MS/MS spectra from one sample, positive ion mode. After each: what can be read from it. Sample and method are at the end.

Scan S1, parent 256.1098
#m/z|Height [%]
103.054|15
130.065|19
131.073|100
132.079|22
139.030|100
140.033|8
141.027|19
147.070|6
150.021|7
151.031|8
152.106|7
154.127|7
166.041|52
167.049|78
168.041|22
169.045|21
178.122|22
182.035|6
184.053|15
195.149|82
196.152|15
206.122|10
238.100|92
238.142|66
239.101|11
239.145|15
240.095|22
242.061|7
[M+H]+ of C13H18ClNO2; best candidate, uncertain: Radafaxine, CC1NC(C)(C)COC1(O)c1cccc(Cl)c1. tR 3.1 min.
Fragment ions: m/z 238.100 C13H17ClNO+ (H2O lost); m/z 184.053 C9H11ClNO+ (C4H8O lost); m/z 178.122 C11H16NO+ (C2H3ClO lost); m/z 167.049 C9H10ClN+•; m/z 166.041 C9H9ClN+ (C4H10O2 lost); m/z 151.031 C9H8Cl+; m/z 139.030 C8H8Cl+; m/z 131.073 C9H9N+•; m/z 130.065 C9H8N+; m/z 103.054 C8H7+
Structure candidates for C13H18ClNO2 [M+H]+, most likely first: Radafaxine, CC1NC(C)(C)COC1(O)c1cccc(Cl)c1 (57%); hydroxybupropion, CC(NC(C)(C)CO)C(=O)c1cccc(Cl)c1 (21%); 2-(4-chlorophenyl)-3,5,5-trimethylmorpholin-2-ol, CC1NC(C)(C)COC1(O)c1ccc(Cl)cc1 (6%); not listed (16%)

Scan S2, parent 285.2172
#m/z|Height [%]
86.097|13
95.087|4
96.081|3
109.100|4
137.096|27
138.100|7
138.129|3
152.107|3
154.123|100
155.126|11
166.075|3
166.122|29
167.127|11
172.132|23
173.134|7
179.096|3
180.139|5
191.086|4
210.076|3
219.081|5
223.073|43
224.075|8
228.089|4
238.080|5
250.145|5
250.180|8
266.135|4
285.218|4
C15H29N2O3+; most likely C15H28N2O3 as [M+H]+. No structure assigned. Likely class: Carboxylic acids and derivatives. tR 3.6 min.
Fragment ions: m/z 285.218 C15H29N2O3+ (precursor); m/z 250.180 C15H24NO2+ (H2O + NH3 lost); m/z 172.132 C9H18NO2+; m/z 166.122 C10H16NO+; m/z 154.123 C9H16NO+; m/z 137.096 C9H13O+; m/z 86.097 C5H12N+

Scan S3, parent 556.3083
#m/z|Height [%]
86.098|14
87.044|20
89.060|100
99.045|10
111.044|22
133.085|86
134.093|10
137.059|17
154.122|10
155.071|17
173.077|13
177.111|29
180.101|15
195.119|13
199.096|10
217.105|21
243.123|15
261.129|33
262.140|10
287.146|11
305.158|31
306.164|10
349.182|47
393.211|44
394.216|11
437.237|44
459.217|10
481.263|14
Small ions: 111.044 C6H7O2+, 89.060 C4H9O2+, 87.044 C4H7O2+. tR 3.8 min.

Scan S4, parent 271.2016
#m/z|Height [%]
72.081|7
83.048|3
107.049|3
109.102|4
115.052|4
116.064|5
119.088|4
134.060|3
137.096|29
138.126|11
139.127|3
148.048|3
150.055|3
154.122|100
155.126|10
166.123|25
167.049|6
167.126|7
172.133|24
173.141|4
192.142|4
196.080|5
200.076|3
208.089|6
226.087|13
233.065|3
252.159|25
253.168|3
Best ion formula, uncertain: C14H27N2O3+. tR 3.3 min.
Fragment ions: m/z 172.133 C9H18NO2+ (C5H9NO lost); m/z 166.123 C10H16NO+; m/z 154.122 C9H16NO+; m/z 137.096 C9H13O+; m/z 72.081 C4H10N+

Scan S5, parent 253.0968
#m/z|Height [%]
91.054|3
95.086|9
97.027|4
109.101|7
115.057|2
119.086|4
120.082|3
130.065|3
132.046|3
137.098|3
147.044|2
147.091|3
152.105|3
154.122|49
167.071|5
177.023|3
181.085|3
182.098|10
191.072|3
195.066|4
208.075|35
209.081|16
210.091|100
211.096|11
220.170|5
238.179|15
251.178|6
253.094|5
Precursor loses HNCO to 210.091, CH3NO to 208.075. Small ions: 109.101 C8H13+, 95.086 C7H11+. Ranked ion formulas (unconfirmed): C7H17N4O4S+ 0.21. tR 3.0 min.

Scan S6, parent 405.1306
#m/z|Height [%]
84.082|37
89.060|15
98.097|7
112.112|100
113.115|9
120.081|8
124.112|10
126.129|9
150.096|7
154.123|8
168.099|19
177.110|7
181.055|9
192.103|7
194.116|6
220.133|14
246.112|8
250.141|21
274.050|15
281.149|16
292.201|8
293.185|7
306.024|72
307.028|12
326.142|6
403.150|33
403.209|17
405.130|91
Small ions: 154.123 C9H16NO+, 124.112 C8H14N+, 120.081 C8H10N+, 112.112 C7H14N+, 98.097 C6H12N+, 89.060 C4H9O2+. tR 3.7 min.

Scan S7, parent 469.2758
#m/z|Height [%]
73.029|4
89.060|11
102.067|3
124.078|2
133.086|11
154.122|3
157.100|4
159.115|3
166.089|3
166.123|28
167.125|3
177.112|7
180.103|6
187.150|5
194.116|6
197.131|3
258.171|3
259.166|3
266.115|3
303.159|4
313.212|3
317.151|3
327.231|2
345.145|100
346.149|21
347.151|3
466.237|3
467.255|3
Small ions: 166.123 C10H16NO+, 89.060 C4H9O2+. tR 4.3 min.

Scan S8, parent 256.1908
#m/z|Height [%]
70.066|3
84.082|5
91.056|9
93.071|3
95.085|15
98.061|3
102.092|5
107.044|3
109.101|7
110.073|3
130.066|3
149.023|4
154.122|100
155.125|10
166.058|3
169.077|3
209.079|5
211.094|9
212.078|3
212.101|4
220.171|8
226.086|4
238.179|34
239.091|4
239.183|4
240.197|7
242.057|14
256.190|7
Best ion formula, uncertain: C14H26NO3+. The call may need more than this one scan. tR 3.0 min.
Fragment ions: m/z 256.190 C14H26NO3+ (precursor); m/z 238.179 C14H24NO2+ (H2O lost); m/z 154.122 C9H16NO+; m/z 109.101 C8H13+; m/z 102.092 C5H12NO+; m/z 95.085 C7H11+; m/z 84.082 C5H10N+

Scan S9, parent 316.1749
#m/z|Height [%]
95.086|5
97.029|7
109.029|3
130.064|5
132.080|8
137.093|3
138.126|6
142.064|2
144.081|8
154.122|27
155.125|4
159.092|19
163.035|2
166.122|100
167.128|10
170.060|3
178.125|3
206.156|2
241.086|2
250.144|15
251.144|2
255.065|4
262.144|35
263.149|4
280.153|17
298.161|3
C15H26NO6+; most likely C15H25NO6 as [M+H]+. No structure assigned. tR 3.3 min.
Fragment ions: m/z 280.153 C15H22NO4+ (2 H2O lost); m/z 262.144 C15H20NO3+ (3 H2O lost); m/z 250.144 C14H20NO3+ (CH6O3 lost); m/z 166.122 C10H16NO+; m/z 154.122 C9H16NO+; m/z 144.081 C10H10N+; m/z 132.080 C9H10N+; m/z 97.029 C5H5O2+
Structure candidates for C15H25NO6 [M+H]+, most likely first: O=C(CN1CC2(CCCCC2)CC1=O)C(O)C(O)C(O)CO (in silico) (15%); not listed (85%)

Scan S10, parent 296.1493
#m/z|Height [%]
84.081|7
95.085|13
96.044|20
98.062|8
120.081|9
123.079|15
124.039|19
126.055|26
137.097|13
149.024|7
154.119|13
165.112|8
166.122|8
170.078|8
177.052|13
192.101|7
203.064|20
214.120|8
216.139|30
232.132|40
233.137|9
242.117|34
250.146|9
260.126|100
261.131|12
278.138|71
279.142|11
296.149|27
Best ion formula, uncertain: C15H22NO5+. tR 3.0 min.
Fragment ions: m/z 296.149 C15H22NO5+ (precursor); m/z 278.138 C15H20NO4+ (H2O lost); m/z 242.117 C15H16NO2+ (3 H2O lost); m/z 232.132 C14H18NO2+ (CH2O2 + H2O lost); m/z 192.101 C11H14NO2+; m/z 166.122 C10H16NO+; m/z 165.112 C7H17O4+; m/z 137.097 C9H13O+; m/z 126.055 C6H8NO2+; m/z 124.039 C6H6NO2+; m/z 123.079 C8H11O+; m/z 120.081 C8H10N+; m/z 96.044 C5H6NO+; m/z 95.085 C7H11+; m/z 84.081 C5H10N+

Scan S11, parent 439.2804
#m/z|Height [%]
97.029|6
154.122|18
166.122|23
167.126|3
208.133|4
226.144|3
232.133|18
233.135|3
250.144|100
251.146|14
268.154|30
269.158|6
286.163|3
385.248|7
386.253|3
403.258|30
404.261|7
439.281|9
Precursor loses 2 H2O to 403.258. Small ions: 166.122 C10H16NO+, 154.122 C9H16NO+, 97.029 C5H5O2+. tR 4.1 min.

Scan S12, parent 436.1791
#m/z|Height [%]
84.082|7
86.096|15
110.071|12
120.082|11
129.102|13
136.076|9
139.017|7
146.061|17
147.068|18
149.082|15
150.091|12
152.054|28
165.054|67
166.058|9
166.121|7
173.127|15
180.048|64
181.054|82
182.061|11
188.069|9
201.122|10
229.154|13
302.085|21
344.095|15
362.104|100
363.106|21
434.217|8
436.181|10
Best ion formula, uncertain: C22H30NO6S+. tR 3.3 min.
Fragment ions: m/z 436.181 C22H30NO6S+ (precursor); m/z 362.104 C18H20NO5S+ (C4H10O lost); m/z 302.085 C16H16NO3S+; m/z 188.069 C11H10NO2+; m/z 180.048 C9H10NOS+; m/z 165.054 C9H9O3+; m/z 152.054 C8H10NS+; m/z 150.091 C9H12NO+; m/z 147.068 C9H9NO+•; m/z 146.061 C9H8NO+; m/z 136.076 C8H10NO+; m/z 86.096 C5H12N+

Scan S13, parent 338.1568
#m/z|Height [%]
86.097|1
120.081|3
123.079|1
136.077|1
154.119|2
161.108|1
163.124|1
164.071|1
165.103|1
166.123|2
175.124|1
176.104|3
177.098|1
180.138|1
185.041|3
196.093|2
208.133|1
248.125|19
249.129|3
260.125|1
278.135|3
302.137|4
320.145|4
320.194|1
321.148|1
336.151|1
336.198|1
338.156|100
C15H25NNaO6+; most likely C15H25NO6 as [M+Na]+. No structure assigned. tR 3.2 min.
Fragment ions: m/z 338.156 C15H25NNaO6+ (precursor); m/z 320.145 C15H23NNaO5+ (H2O lost); m/z 278.135 C13H21NNaO4+ (C2H4O2 lost); m/z 260.125 C13H19NNaO3+ (C2H6O3 lost); m/z 248.125 C12H19NNaO3+ (C3H6O3 lost); m/z 208.133 C12H18NO2+; m/z 185.041 C6H10NaO5+; m/z 180.138 C11H18NO+; m/z 176.104 C9H15NNaO+; m/z 166.123 C10H16NO+; m/z 154.119 C7H17NNaO+; m/z 123.079 C8H11O+; m/z 120.081 C8H10N+; m/z 86.097 C5H12N+

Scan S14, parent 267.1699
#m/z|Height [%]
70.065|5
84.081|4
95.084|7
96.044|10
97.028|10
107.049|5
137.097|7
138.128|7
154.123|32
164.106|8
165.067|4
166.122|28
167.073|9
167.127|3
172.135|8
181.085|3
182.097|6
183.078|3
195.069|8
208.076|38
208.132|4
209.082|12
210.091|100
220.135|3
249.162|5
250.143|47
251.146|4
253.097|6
Best ion formula, uncertain: C14H23N2O3+. Much of the strong signal is not assigned to this ion. tR 2.9 min.

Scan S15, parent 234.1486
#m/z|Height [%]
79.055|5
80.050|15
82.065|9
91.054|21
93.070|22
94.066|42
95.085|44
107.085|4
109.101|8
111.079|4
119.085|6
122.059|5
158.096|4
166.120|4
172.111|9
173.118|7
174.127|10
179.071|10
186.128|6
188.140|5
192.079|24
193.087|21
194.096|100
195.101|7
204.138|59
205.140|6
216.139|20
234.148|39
Best ion formula, uncertain: C14H20NO2+. The call may need more than this one scan. tR 3.5 min.
Fragment ions: m/z 234.148 C14H20NO2+ (precursor); m/z 204.138 C13H18NO+ (CH2O lost); m/z 186.128 C13H16N+ (CH4O2 lost); m/z 174.127 C12H16N+ (C2H4O2 lost); m/z 172.111 C12H14N+ (C2H6O2 lost); m/z 158.096 C11H12N+ (C3H8O2 lost); m/z 119.085 C9H11+; m/z 109.101 C8H13+; m/z 95.085 C7H11+; m/z 94.066 C6H8N+; m/z 93.070 C7H9+; m/z 91.054 C7H7+; m/z 82.065 C5H8N+; m/z 80.050 C5H6N+

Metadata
Sample origin: Homo sapiens
Mass spectrometer: maXis
Preparation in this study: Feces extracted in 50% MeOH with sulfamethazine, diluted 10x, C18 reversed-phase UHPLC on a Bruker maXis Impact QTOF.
Method: C18 RP-UHPLC, Bruker maXis Impact
Extract: 50% methanol
Treatment: with buffer
Clinical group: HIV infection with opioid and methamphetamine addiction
Material: feces
Dataset: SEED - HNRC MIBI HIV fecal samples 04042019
